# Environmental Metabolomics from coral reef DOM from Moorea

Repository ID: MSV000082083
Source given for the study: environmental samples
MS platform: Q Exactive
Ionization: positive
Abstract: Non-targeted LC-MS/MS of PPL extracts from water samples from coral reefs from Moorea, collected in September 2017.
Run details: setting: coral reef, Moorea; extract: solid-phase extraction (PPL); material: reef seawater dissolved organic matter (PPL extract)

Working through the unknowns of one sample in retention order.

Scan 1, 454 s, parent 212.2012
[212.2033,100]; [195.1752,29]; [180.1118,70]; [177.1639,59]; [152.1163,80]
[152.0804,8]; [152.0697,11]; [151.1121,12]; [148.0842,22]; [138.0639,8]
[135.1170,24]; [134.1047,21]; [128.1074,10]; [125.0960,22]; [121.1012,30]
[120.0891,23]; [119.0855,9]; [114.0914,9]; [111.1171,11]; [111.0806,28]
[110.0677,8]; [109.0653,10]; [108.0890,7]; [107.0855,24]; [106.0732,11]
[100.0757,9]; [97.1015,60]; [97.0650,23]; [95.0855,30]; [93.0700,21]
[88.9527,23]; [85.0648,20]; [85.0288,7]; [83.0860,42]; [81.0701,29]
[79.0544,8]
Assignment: Fragments with one fitting formula: 128.1074 C7H14NO+, 125.0960 C8H13O+, 114.0914 C6H12NO+, 111.1171 C8H15+, 111.0806 C7H11O+, 100.0757 C5H10NO+, 97.1015 C7H13+, 97.0650 C6H9O+, 95.0855 C7H11+, 85.0648 C5H9O+, 83.0860 C6H11+, 81.0701 C6H9+.

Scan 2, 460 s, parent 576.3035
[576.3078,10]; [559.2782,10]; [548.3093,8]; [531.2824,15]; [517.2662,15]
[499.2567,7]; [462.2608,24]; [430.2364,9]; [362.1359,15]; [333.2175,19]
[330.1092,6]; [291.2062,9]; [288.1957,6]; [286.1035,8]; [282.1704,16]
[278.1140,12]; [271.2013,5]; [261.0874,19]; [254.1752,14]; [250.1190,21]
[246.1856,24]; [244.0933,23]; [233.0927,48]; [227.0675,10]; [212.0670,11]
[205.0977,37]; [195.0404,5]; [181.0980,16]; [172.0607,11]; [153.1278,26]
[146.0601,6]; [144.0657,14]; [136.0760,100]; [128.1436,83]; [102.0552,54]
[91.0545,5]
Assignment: Fragments with one fitting formula: 172.0607 C7H10NO4+, 153.1278 C10H17O+, 144.0657 C6H10NO3+, 136.0760 C8H10NO+, 128.1436 C8H18N+, 102.0552 C4H8NO2+. Commonly read as 136.0760 (tyrosine immonium), though other structures fit.

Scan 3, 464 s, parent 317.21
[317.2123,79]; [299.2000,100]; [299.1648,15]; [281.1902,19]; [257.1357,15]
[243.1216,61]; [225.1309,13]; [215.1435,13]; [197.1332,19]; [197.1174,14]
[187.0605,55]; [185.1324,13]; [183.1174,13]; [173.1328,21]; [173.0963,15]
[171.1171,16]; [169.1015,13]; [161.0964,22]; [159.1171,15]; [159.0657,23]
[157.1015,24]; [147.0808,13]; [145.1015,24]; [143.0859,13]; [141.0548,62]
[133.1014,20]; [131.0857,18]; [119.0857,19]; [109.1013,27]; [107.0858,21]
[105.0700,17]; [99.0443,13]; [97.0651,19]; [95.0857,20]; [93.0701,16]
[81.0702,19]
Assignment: Fragments with one fitting formula: 173.1328 C13H17+, 171.1171 C13H15+, 169.1015 C13H13+, 159.1171 C12H15+, 157.1015 C12H13+, 145.1015 C11H13+, 143.0859 C11H11+, 141.0548 C7H9O3+, 133.1014 C10H13+, 131.0857 C10H11+, 119.0857 C9H11+, 109.1013 C8H13+, 107.0858 C8H11+, 105.0700 C8H9+, 99.0443 C5H7O2+, 97.0651 C6H9O+, 95.0857 C7H11+, 93.0701 C7H9+, 81.0702 C6H9+.

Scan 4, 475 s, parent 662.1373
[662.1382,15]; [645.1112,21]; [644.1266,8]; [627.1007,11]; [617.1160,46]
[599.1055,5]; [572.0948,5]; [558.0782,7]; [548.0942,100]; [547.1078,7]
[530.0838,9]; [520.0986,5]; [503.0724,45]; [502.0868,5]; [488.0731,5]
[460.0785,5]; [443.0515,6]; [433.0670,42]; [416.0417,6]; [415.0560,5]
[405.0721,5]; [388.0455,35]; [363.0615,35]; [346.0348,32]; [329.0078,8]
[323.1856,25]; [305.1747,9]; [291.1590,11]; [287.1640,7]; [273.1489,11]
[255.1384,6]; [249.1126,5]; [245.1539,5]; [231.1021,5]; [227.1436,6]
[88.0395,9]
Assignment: Fragments with one fitting formula: 88.0395 C3H6NO2+.

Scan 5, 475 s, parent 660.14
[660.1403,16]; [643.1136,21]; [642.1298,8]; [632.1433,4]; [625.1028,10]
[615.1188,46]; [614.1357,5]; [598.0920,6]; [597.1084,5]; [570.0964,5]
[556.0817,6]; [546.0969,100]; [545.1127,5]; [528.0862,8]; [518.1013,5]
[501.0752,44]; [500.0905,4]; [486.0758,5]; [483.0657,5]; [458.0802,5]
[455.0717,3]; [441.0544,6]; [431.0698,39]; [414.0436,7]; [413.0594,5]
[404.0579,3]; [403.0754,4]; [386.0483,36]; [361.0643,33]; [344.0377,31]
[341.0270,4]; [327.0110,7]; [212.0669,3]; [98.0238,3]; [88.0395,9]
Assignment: Fragments with one fitting formula: 88.0395 C3H6NO2+.

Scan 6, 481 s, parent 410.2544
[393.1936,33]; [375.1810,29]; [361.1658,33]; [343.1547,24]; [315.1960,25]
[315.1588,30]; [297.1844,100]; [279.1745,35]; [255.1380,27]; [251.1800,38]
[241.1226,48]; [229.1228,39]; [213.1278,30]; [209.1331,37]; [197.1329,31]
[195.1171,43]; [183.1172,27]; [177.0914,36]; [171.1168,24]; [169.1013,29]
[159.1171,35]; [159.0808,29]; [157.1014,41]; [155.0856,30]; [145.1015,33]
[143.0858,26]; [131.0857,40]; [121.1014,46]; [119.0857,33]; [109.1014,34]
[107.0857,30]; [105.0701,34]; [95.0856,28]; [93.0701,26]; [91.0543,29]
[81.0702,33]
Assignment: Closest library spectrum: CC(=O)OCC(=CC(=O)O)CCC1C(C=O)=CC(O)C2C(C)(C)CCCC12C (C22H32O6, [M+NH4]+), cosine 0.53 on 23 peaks; too weak to name it. Fragments with one fitting formula: 171.1168 C13H15+, 169.1013 C13H13+, 159.1171 C12H15+, 157.1014 C12H13+, 155.0856 C12H11+, 145.1015 C11H13+, 143.0858 C11H11+, 131.0857 C10H11+, 121.1014 C9H13+, 119.0857 C9H11+, 109.1014 C8H13+, 107.0857 C8H11+, 105.0701 C8H9+, 95.0856 C7H11+, 93.0701 C7H9+, 91.0543 C7H7+, 81.0702 C6H9+. Commonly read as 91.0543 (benzyl or tropylium), though other structures fit.

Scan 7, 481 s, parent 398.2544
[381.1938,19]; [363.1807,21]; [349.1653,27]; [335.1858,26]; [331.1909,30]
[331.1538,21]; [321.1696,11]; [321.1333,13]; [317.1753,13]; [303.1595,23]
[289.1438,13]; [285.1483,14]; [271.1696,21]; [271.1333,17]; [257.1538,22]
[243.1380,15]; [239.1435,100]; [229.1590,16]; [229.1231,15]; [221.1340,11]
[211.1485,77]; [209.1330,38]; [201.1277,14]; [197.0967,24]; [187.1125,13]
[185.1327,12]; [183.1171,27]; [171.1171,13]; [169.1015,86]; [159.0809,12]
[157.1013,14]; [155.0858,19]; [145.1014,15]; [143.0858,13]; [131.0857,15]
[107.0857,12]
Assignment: Probably not a sample metabolite as such: calcium adduct ion, CaC16H39N4O3Na+.

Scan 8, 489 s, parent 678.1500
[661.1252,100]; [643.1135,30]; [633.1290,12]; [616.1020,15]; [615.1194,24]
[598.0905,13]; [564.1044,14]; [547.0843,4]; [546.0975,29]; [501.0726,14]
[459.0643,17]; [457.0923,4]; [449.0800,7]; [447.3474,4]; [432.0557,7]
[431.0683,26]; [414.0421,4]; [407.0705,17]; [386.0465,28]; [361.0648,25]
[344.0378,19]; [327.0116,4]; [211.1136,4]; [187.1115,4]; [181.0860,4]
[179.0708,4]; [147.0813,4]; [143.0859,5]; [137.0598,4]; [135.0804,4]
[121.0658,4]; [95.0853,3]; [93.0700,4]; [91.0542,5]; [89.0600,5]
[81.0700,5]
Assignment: Fragments with one fitting formula: 89.0600 C4H9O2+, 81.0700 C6H9+.

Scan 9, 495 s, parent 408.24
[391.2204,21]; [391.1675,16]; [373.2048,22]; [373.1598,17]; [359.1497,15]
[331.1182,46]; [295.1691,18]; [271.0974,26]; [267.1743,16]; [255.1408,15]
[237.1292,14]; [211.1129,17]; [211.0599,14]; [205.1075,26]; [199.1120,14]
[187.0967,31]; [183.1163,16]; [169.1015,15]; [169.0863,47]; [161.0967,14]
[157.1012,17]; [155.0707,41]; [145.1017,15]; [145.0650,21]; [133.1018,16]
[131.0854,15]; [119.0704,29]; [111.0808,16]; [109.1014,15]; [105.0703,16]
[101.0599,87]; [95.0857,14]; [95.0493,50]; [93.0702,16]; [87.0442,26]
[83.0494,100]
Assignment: Fragments with one fitting formula: 169.1015 C13H13+, 169.0863 C9H13O3+, 157.1012 C12H13+, 155.0707 C8H11O3+, 145.1017 C11H13+, 133.1018 C10H13+, 131.0854 C10H11+, 119.0704 C5H11O3+, 111.0808 C7H11O+, 109.1014 C8H13+, 105.0703 C8H9+, 101.0599 C5H9O2+, 95.0857 C7H11+, 95.0493 C6H7O+, 93.0702 C7H9+, 87.0442 C4H7O2+, 83.0494 C5H7O+.

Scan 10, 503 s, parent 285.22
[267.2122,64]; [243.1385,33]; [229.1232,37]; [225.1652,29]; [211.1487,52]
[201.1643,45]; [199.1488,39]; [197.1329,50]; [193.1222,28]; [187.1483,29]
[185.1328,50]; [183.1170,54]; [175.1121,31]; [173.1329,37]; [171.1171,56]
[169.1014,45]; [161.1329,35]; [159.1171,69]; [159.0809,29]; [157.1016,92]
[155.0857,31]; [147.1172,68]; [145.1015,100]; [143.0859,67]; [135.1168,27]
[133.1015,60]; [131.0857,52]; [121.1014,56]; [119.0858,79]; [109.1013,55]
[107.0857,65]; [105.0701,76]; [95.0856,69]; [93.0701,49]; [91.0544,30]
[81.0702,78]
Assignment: Fragments with one fitting formula: 173.1329 C13H17+, 171.1171 C13H15+, 169.1014 C13H13+, 161.1329 C12H17+, 159.1171 C12H15+, 157.1016 C12H13+, 155.0857 C12H11+, 147.1172 C11H15+, 145.1015 C11H13+, 143.0859 C11H11+, 135.1168 C10H15+, 133.1015 C10H13+, 131.0857 C10H11+, 121.1014 C9H13+, 119.0858 C9H11+, 109.1013 C8H13+, 107.0857 C8H11+, 105.0701 C8H9+, 95.0856 C7H11+, 93.0701 C7H9+, 91.0544 C7H7+, 81.0702 C6H9+. Commonly read as 91.0544 (benzyl or tropylium), though other structures fit.

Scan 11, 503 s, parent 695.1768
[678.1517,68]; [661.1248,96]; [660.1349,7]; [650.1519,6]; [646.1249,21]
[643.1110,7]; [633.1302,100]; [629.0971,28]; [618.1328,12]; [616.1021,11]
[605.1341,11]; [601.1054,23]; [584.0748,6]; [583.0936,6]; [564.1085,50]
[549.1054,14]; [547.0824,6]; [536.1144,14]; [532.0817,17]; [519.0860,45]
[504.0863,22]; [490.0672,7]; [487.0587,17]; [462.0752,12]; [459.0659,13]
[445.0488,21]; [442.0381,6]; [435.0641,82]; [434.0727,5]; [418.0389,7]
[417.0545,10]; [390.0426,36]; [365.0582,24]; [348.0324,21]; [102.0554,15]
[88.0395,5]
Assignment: Fragments with one fitting formula: 102.0554 C4H8NO2+, 88.0395 C3H6NO2+.

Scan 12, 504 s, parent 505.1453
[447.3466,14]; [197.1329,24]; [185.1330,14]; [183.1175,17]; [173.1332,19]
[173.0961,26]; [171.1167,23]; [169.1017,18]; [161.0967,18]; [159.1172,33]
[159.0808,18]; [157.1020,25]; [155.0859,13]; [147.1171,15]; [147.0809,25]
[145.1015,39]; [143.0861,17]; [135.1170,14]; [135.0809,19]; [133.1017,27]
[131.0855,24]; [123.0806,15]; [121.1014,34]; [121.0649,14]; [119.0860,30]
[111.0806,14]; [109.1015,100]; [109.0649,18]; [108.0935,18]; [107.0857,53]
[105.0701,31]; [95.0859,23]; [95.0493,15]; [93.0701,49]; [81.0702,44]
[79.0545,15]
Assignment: Fragments with one fitting formula: 173.1332 C13H17+, 171.1167 C13H15+, 169.1017 C13H13+, 159.1172 C12H15+, 157.1020 C12H13+, 155.0859 C12H11+, 147.1171 C11H15+, 145.1015 C11H13+, 143.0861 C11H11+, 135.1170 C10H15+, 135.0809 C9H11O+, 133.1017 C10H13+, 131.0855 C10H11+, 123.0806 C8H11O+, 121.1014 C9H13+, 121.0649 C8H9O+, 119.0860 C9H11+, 111.0806 C7H11O+, 109.1015 C8H13+, 109.0649 C7H9O+, 107.0857 C8H11+, 105.0701 C8H9+, 95.0859 C7H11+, 95.0493 C6H7O+, 93.0701 C7H9+, 81.0702 C6H9+, 79.0545 C6H7+.

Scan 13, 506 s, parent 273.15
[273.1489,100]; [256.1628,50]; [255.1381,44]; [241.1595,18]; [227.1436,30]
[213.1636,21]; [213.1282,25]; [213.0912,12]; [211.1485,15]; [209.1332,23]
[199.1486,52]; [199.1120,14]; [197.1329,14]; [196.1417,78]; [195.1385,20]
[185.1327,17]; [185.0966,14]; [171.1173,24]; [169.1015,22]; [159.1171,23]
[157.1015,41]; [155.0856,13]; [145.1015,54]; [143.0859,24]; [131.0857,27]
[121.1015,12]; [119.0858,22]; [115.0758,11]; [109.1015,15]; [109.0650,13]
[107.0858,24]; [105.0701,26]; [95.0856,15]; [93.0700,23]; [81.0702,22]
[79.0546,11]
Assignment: Fragments with one fitting formula: 171.1173 C13H15+, 169.1015 C13H13+, 159.1171 C12H15+, 157.1015 C12H13+, 155.0856 C12H11+, 145.1015 C11H13+, 143.0859 C11H11+, 131.0857 C10H11+, 121.1015 C9H13+, 119.0858 C9H11+, 115.0758 C6H11O2+, 109.1015 C8H13+, 109.0650 C7H9O+, 107.0858 C8H11+, 105.0701 C8H9+, 95.0856 C7H11+, 93.0700 C7H9+, 81.0702 C6H9+, 79.0546 C6H7+.

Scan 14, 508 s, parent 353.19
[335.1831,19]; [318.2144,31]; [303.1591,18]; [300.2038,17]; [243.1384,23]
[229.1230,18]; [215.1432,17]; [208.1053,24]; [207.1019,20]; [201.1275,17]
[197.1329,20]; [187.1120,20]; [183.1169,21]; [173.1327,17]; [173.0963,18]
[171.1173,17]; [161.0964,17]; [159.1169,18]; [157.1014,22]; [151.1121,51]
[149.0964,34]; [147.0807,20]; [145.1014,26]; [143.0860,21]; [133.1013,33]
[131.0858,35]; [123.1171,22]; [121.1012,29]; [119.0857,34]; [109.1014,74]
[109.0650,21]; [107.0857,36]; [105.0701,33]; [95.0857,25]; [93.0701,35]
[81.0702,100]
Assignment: Fragments with one fitting formula: 173.1327 C13H17+, 171.1173 C13H15+, 159.1169 C12H15+, 157.1014 C12H13+, 151.1121 C10H15O+, 149.0964 C10H13O+, 145.1014 C11H13+, 143.0860 C11H11+, 133.1013 C10H13+, 131.0858 C10H11+, 123.1171 C9H15+, 121.1012 C9H13+, 119.0857 C9H11+, 109.1014 C8H13+, 109.0650 C7H9O+, 107.0857 C8H11+, 105.0701 C8H9+, 95.0857 C7H11+, 93.0701 C7H9+, 81.0702 C6H9+.

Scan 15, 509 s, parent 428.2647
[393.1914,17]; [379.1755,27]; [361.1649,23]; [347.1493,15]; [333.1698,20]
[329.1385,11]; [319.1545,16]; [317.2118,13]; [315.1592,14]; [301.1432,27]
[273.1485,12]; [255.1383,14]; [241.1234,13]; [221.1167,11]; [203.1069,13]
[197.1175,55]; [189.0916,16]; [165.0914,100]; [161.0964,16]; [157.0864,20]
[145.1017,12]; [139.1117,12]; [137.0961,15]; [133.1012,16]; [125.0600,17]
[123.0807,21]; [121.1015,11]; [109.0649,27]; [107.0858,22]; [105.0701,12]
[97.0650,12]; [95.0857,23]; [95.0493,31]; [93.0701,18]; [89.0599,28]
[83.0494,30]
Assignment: Fragments with one fitting formula: 165.0914 C10H13O2+, 157.0864 C8H13O3+, 145.1017 C11H13+, 139.1117 C9H15O+, 137.0961 C9H13O+, 133.1012 C10H13+, 125.0600 C7H9O2+, 123.0807 C8H11O+, 121.1015 C9H13+, 109.0649 C7H9O+, 107.0858 C8H11+, 105.0701 C8H9+, 97.0650 C6H9O+, 95.0857 C7H11+, 95.0493 C6H7O+, 93.0701 C7H9+, 89.0599 C4H9O2+, 83.0494 C5H7O+. Commonly read as 89.0599 (polyethylene glycol unit), though other structures fit.

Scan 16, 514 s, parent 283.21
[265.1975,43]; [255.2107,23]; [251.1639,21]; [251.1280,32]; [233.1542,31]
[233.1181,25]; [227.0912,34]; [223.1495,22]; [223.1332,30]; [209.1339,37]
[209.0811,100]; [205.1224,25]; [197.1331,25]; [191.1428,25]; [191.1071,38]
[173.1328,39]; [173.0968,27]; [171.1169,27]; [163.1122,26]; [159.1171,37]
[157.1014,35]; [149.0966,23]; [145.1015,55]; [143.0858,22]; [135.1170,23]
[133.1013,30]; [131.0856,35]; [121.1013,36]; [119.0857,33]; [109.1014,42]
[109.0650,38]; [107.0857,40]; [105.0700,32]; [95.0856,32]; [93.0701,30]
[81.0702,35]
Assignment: Fragments with one fitting formula: 135.1170 C10H15+, 121.1013 C9H13+, 109.1014 C8H13+, 109.0650 C7H9O+, 107.0857 C8H11+, 95.0856 C7H11+, 93.0701 C7H9+, 81.0702 C6H9+.
